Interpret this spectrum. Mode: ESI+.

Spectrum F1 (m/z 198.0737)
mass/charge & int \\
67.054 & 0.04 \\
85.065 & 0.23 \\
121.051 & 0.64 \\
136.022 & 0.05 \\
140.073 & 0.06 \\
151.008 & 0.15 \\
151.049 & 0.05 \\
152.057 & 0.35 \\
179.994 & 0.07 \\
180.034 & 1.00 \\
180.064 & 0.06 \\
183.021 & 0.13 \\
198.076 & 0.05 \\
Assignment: Composition C7H13NNaO4+; not identified further. This ion alone may not settle the call. tR 4.6 min.

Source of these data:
Instrument: Q Exactive HF
Sample: material: river surface water; extract: solid-phase extraction (HLB disk), acetonitrile/water 10:90; setting: river, Luxembourg monitoring; method: LC-HRMS Q Exactive HF, positive mode
Data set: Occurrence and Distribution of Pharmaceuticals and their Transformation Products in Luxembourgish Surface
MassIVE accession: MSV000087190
